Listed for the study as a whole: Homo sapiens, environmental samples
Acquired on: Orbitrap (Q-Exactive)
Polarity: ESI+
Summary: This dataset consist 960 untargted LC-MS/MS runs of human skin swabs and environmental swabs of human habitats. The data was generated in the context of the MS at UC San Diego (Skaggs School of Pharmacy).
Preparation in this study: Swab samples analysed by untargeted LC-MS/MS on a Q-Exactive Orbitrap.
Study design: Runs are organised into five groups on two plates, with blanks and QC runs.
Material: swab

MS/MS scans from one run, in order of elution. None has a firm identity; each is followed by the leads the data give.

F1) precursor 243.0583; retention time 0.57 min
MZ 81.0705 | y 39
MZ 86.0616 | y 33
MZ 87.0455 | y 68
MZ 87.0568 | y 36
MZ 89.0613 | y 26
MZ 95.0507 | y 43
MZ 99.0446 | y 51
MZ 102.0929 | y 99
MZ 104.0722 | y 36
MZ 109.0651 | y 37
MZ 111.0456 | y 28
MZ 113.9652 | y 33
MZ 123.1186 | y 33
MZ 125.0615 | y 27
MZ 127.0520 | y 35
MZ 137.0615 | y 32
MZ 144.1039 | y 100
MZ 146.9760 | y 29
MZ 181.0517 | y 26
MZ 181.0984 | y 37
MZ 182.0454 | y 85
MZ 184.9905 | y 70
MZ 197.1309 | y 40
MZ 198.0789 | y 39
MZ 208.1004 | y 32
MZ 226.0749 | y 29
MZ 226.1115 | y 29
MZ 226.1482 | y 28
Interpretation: Not annotated.

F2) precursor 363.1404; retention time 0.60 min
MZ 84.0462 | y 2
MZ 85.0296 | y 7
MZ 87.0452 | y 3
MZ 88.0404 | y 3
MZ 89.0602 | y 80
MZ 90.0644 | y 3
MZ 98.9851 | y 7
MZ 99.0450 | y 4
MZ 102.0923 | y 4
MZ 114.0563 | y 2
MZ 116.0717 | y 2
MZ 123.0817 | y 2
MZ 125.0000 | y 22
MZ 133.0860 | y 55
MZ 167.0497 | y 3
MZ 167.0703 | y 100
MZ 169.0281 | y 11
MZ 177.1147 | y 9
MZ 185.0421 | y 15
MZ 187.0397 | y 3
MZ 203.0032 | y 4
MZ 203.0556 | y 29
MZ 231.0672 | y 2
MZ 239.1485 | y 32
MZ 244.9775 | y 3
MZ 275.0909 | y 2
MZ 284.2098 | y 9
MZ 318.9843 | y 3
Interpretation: Likely formula C12H27O10P ([M+H]+, ion C12H28O10P+). Class: Organic phosphoric acids and derivatives. Confidence 0.82.
Ranked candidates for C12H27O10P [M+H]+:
hexaethylene glycol monophosphate, O=P(O)(O)OCCOCCOCCOCCOCCOCCO, p=45%
bis[2-[2-(2-hydroxyethoxy)ethoxy]ethyl] hydrogen phosphate, O=P(O)(OCCOCCOCCO)OCCOCCOCCO, p=4%
other, p=51%
Annotated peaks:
89.0602 = C4H9O2+
98.9851 = H4O4P+
125.0000 = C2H6O4P+
167.0703 = C9H11O3+
239.1485 = C10H23O6+

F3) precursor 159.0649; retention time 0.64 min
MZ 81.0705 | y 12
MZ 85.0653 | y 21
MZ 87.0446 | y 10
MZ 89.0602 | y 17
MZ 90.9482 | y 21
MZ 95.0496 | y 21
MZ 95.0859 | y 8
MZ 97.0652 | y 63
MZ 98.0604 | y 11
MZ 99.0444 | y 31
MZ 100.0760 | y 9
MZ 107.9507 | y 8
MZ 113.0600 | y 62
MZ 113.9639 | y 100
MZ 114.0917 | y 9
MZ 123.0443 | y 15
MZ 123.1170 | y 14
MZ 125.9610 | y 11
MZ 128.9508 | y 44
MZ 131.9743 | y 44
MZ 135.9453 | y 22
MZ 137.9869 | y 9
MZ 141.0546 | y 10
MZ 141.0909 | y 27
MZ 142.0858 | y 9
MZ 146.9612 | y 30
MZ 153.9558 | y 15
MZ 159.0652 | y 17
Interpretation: Likely formula C7H10O4 ([M+H]+, ion C7H11O4+). Much of the strong signal is not assigned to this ion.

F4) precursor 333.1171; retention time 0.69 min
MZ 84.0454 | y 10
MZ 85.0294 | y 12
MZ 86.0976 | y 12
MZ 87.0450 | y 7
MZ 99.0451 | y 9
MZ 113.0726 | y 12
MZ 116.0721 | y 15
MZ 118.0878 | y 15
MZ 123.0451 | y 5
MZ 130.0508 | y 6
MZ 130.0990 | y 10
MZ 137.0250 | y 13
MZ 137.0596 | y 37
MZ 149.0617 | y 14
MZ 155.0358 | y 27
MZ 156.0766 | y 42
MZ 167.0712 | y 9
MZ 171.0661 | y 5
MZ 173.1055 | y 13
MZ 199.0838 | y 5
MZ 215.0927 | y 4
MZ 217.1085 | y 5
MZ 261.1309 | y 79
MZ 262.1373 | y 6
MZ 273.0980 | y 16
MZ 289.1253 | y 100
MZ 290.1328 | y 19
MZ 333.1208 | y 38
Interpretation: Fragments with one fitting formula: 167.0712 C9H11O3+, 156.0766 C6H10N3O2+.

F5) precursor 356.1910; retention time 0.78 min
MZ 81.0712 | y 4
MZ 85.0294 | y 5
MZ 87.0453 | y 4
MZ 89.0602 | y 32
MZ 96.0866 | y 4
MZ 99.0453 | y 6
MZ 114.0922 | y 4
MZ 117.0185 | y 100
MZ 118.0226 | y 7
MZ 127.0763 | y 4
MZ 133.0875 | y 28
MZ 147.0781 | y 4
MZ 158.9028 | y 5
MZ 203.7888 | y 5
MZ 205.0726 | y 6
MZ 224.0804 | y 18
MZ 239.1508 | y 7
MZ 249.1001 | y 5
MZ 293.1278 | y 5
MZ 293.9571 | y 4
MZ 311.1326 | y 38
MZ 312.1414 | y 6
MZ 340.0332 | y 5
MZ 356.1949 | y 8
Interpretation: Fragments with one fitting formula: 117.0185 C4H5O4+, 89.0602 C4H9O2+.

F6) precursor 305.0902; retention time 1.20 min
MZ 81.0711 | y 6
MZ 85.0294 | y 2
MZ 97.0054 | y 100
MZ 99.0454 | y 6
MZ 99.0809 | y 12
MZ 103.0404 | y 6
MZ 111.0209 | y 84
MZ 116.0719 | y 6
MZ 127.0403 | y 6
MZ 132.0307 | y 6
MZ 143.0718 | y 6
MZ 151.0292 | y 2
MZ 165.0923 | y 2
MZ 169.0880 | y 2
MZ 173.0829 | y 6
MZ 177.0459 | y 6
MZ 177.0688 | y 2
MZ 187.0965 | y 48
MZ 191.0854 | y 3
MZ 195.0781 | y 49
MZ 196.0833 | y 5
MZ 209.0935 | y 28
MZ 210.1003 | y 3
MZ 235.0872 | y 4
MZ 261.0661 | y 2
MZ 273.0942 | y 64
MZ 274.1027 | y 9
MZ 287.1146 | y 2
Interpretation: Ion formula probably C9H23O7P2+. Confidence 0.65.
Annotated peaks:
97.0054 = CH6O3P+
99.0809 = C6H11O+
111.0209 = C2H8O3P+
187.0965 = C9H15O4+
195.0781 = C7H16O4P+
209.0935 = C8H18O4P+ loss of CH5O3P

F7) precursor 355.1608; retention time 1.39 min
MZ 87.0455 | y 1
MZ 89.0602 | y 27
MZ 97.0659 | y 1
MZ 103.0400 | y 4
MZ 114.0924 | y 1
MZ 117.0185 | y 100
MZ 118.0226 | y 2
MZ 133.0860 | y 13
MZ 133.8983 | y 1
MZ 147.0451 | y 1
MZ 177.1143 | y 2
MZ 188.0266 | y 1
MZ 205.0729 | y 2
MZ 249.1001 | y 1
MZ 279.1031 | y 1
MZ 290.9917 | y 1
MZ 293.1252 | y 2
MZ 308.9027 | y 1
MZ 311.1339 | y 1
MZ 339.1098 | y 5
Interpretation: Ion formula probably C14H27O10+. Another ion of the same compound would help confirm this. Confidence 0.61.
Annotated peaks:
89.0602 = C4H9O2+
103.0400 = C4H7O3+
117.0185 = C4H5O4+

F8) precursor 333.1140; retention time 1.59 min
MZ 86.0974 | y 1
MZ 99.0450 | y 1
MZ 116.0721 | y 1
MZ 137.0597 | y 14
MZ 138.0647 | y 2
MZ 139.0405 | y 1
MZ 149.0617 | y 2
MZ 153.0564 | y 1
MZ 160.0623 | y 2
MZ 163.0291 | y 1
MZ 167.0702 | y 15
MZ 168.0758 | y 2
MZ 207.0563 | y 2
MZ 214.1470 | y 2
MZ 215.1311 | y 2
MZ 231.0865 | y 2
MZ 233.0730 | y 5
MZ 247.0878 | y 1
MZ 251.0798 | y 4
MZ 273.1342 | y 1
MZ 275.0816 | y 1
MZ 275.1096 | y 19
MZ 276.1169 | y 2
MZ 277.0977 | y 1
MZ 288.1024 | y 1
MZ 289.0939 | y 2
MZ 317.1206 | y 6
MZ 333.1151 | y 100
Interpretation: Ion formula probably C12H22NaO9+. This scan alone may not settle the call. Confidence 0.52.
Annotated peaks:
137.0597 = C8H9O2+
167.0702 = C9H11O3+
231.0865 = C10H15O6+
275.1096 = C10H20NaO7+ loss of C2H2O2
333.1151 = C12H22NaO9+ precursor

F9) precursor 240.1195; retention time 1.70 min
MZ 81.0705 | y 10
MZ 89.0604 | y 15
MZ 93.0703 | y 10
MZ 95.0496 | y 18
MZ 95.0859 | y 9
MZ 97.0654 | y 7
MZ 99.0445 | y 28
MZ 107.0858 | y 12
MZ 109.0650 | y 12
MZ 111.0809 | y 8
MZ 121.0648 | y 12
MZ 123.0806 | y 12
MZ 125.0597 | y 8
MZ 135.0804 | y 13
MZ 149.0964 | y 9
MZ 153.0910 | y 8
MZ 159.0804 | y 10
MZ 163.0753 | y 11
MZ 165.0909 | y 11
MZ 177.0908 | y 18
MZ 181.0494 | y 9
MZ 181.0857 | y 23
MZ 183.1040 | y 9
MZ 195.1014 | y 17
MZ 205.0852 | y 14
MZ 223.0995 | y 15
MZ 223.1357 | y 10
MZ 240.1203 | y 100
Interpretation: Fragments with one fitting formula: 111.0809 C7H11O+, 99.0445 C5H7O2+, 97.0654 C6H9O+, 95.0859 C7H11+, 89.0604 C4H9O2+, 81.0705 C6H9+.

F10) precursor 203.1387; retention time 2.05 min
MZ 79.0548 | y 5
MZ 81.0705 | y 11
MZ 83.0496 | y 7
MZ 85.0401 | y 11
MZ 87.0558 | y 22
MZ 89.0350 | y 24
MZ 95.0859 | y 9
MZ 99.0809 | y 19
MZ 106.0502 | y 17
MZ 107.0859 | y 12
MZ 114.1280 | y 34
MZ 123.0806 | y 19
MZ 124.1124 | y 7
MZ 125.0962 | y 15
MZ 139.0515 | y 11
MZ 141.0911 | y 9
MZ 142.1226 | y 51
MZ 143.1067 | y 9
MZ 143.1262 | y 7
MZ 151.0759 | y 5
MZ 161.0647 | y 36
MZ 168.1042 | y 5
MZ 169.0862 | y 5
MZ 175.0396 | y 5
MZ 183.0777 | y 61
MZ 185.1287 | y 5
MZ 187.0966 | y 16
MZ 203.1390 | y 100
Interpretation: Composition C9H19N2O3+; not identified further. Confidence 0.99.
Annotated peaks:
79.0548 = C6H7+
81.0705 = C6H9+
83.0496 = C5H7O+
85.0401 = C3H5N2O+
87.0558 = C3H7N2O+
89.0350 = C2H5N2O2+
95.0859 = C7H11+
99.0809 = C6H11O+
106.0502 = C3H8NO3+ loss of C6H11N
107.0859 = C8H11+ loss of CH8N2O3
114.1280 = C7H16N+ loss of C2H3NO3
123.0806 = C8H11O+ loss of CH8N2O2
124.1124 = C8H14N+ loss of CH5NO3
125.0962 = C8H13O+ loss of CH6N2O2
141.0911 = C8H13O2+ loss of CH6N2O
142.1226 = C8H16NO+ loss of CH3NO2
143.1067 = C8H15O2+ loss of CH4N2O
185.1287 = C9H17N2O2+ loss of H2O
203.1390 = C9H19N2O3+ precursor

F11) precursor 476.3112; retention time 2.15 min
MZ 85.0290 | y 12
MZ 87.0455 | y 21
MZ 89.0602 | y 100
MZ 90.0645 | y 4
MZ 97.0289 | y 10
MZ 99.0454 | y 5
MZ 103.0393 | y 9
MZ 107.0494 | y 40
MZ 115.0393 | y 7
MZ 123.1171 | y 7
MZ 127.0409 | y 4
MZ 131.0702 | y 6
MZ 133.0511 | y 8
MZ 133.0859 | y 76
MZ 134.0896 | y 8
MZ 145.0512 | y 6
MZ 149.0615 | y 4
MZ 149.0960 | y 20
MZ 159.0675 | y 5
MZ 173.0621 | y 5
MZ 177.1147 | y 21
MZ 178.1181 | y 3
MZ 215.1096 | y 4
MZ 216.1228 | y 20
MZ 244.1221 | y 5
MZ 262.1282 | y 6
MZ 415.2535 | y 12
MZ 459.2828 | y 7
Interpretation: Fragments with one fitting formula: 145.0512 C7H5N4+, 133.0511 C6H5N4+, 123.1171 C9H15+, 115.0393 C5H7O3+, 107.0494 C7H7O+, 103.0393 C4H7O3+, 97.0289 C5H5O2+, 89.0602 C4H9O2+, 85.0290 C4H5O2+.

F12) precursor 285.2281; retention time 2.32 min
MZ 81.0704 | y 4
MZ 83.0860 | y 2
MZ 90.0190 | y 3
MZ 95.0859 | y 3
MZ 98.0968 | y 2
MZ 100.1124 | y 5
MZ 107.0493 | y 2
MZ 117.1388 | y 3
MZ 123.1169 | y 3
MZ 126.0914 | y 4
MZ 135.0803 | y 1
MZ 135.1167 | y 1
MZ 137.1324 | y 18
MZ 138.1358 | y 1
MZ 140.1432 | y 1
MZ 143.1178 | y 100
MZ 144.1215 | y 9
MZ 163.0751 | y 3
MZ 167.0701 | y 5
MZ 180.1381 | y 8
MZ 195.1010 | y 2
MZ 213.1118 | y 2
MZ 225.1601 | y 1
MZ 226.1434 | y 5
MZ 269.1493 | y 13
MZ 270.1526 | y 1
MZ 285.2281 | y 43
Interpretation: The ion at 143.1178 would be the monomer if this is a proton-bound dimer. Tentative formulas, best first: C14H29N4O2+ (70% of fragment height). Fragments with one fitting formula: 137.1324 C10H17+, 100.1124 C6H14N+.

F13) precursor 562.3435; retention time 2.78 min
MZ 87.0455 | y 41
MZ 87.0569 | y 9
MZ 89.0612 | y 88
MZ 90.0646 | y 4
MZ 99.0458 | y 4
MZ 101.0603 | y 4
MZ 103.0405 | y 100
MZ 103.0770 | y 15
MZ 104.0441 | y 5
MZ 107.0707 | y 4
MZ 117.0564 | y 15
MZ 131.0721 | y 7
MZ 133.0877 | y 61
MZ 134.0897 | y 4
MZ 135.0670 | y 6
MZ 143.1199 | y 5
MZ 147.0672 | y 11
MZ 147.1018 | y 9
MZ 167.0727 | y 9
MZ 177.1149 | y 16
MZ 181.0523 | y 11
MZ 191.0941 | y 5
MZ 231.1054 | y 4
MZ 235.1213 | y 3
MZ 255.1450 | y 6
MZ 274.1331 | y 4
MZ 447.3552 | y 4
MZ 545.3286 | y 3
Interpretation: Ion formula probably C24H52NO13+. This scan alone may not settle the call.

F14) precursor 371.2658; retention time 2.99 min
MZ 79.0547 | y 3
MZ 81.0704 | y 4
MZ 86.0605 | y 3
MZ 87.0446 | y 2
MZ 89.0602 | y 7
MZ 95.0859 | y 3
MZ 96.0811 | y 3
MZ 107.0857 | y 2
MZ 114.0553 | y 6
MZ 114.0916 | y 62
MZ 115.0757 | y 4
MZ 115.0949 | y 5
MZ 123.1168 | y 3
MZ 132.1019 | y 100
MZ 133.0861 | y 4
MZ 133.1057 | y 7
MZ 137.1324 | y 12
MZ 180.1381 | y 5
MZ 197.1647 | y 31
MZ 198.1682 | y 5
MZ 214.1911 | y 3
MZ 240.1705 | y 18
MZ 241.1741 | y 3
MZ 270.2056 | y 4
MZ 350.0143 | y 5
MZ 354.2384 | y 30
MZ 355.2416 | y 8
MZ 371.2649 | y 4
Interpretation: Likely formula C18H34N4O4 ([M+H]+, ion C18H35N4O4+). Confidence 0.72.
Annotated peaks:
81.0704 = C6H9+
114.0553 = C5H8NO2+
114.0916 = C6H12NO+
132.1019 = C6H14NO2+
137.1324 = C10H17+
180.1381 = C11H18NO+
197.1647 = C11H21N2O+
240.1705 = C12H22N3O2+
354.2384 = C18H32N3O4+ loss of NH3
371.2649 = C18H35N4O4+ precursor

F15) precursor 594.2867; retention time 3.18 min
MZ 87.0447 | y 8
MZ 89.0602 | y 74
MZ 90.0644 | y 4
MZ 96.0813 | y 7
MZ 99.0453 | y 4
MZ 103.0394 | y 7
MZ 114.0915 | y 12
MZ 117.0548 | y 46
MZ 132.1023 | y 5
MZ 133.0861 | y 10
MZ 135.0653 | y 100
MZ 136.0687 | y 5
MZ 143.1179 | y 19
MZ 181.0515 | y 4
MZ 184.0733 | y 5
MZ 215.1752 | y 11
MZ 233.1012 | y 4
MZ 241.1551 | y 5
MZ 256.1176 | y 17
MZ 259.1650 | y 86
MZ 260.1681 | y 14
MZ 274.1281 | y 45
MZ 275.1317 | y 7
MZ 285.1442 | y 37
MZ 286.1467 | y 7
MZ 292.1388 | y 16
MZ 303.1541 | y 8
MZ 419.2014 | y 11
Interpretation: Tentative formulas, best first: C25H44N3O13+ (93% of fragment height). Fragments with one fitting formula: 143.1179 C7H15N2O+, 117.0548 C5H9O3+, 114.0915 C6H12NO+, 103.0394 C4H7O3+, 96.0813 C6H10N+, 89.0602 C4H9O2+, 87.0447 C4H7O2+.

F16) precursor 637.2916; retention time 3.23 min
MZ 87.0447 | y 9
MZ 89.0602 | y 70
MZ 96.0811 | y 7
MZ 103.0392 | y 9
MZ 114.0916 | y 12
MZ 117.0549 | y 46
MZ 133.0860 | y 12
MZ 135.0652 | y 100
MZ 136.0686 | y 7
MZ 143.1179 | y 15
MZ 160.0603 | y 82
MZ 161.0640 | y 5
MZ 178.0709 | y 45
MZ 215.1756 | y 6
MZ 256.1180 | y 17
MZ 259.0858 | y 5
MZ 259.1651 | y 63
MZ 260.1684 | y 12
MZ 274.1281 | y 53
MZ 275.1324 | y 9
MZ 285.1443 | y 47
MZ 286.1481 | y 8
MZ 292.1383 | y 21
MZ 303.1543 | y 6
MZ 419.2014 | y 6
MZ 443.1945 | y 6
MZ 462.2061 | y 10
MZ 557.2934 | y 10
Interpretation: Fragments with one fitting formula: 143.1179 C7H15N2O+, 117.0549 C5H9O3+, 114.0916 C6H12NO+, 103.0392 C4H7O3+, 96.0811 C6H10N+, 89.0602 C4H9O2+, 87.0447 C4H7O2+.

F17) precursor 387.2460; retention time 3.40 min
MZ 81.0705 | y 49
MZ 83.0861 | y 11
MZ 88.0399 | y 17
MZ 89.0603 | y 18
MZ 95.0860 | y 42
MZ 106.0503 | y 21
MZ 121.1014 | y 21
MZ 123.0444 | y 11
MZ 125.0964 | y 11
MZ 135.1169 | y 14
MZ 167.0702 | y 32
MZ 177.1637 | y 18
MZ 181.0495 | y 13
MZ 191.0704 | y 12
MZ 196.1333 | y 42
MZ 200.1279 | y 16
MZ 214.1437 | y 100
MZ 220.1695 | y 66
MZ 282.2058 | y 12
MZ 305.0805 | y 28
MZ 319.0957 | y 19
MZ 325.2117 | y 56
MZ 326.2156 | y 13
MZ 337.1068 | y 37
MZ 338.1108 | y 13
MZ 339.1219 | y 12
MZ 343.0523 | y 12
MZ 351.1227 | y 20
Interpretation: Fragments with one fitting formula: 135.1169 C10H15+, 125.0964 C8H13O+, 123.0444 C7H7O2+, 121.1014 C9H13+, 106.0503 C3H8NO3+, 95.0860 C7H11+, 89.0603 C4H9O2+, 88.0399 C3H6NO2+, 83.0861 C6H11+, 81.0705 C6H9+.

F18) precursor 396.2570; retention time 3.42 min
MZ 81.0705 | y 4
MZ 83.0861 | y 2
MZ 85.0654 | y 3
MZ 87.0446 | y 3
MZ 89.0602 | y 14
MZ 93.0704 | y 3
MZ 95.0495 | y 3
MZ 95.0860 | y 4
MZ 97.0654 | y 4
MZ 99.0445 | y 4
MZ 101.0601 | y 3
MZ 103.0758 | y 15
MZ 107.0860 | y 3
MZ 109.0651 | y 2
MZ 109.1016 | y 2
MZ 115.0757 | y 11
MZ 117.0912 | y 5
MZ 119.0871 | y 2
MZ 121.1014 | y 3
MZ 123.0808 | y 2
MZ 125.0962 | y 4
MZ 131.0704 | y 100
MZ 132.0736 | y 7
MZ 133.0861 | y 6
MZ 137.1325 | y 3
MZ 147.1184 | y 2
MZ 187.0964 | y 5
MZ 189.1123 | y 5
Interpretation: Tentative formulas, best first: C22H38NO3S+ (87% of fragment height). Fragments with one fitting formula: 131.0704 C6H11O3+, 115.0757 C6H11O2+, 103.0758 C5H11O2+, 89.0602 C4H9O2+.

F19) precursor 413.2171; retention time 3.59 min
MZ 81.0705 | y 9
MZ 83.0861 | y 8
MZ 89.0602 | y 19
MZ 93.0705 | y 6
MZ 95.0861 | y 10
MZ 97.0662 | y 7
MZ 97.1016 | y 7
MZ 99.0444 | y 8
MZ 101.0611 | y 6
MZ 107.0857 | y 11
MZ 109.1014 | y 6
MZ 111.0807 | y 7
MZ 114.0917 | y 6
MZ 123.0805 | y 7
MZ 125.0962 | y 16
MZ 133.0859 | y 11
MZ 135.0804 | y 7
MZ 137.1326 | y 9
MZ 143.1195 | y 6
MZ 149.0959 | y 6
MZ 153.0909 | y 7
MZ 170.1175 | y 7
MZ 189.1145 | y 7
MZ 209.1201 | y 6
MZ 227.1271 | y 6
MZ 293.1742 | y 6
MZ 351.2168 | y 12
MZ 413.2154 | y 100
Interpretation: Ion formula probably C21H33O8+. Another ion of the same compound would help confirm this. Confidence 0.84.
Annotated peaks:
81.0705 = C6H9+
83.0861 = C6H11+
89.0602 = C4H9O2+
93.0705 = C7H9+
95.0861 = C7H11+
97.1016 = C7H13+
99.0444 = C5H7O2+
107.0857 = C8H11+
109.1014 = C8H13+
111.0807 = C7H11O+
123.0805 = C8H11O+
125.0962 = C8H13O+
135.0804 = C9H11O+
137.1326 = C10H17+
149.0959 = C10H13O+
153.0909 = C9H13O2+
293.1742 = C17H25O4+
351.2168 = C20H31O5+ loss of CH2O3
413.2154 = C21H33O8+ precursor
